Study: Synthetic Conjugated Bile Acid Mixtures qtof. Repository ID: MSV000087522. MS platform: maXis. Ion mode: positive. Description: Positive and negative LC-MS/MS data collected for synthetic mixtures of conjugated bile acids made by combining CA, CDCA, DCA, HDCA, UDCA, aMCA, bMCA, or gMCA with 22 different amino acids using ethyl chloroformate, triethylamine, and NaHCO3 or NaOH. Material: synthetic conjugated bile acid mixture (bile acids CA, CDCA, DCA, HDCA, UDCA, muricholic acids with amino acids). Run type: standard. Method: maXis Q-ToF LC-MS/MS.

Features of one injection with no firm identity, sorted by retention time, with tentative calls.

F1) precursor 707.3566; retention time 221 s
- x=155.0176 y=8 C7H7O2S+
- x=175.1192 y=20
- x=219.1114 y=85
- x=228.0348 y=19 C9H10NO4S+
- x=237.0267 y=8 C7H9O9+
- x=254.0502 y=40 C11H12NO4S+
- x=271.0765 y=18
- x=300.0582 y=17
- x=317.0837 y=74
- x=318.0829 y=17
- x=319.2441 y=12
- x=337.2548 y=12
- x=653.3235 y=18 C33H51NO10S+•
- x=671.3326 y=100
- x=672.3358 y=42
- x=673.3323 y=17 C36H51NO9S+•
- x=689.3386 y=12
- x=707.3539 y=35 C36H55N2O10S+ (precursor)
Call: Ion formula probably C36H55N2O10S+. Class: Steroids and steroid derivatives.

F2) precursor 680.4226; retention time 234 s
- x=86.0233 y=2
- x=112.0496 y=2
- x=123.0841 y=2
- x=127.0727 y=2
- x=158.0967 y=5 C11H12N+
- x=175.1217 y=5 C9H16N2Na+
- x=195.1076 y=2
- x=337.2502 y=2
- x=338.2555 y=3
- x=518.2697 y=2
- x=545.2702 y=2
- x=547.3871 y=61
- x=547.4820 y=2
- x=548.3925 y=24
- x=549.4017 y=7
- x=565.4017 y=3 C30H53N4O6+
- x=570.2983 y=2
- x=680.4225 y=100 C32H59N5NaO9+ (precursor)
Call: Ion formula probably C32H59N5NaO9+.

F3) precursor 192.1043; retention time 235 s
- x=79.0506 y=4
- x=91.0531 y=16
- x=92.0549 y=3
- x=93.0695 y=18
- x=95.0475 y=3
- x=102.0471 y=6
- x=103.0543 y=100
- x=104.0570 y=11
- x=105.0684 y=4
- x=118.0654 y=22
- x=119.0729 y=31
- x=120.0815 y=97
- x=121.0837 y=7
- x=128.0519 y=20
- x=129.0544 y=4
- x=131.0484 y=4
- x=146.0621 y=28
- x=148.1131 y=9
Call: Losses from the precursor: C2H6O to 146.0621. By mass alone: 148.1131 C10H14N+, 120.0815 C8H10N+. Often a marker: 120.0815 (phenylalanine immonium); isomers are possible.
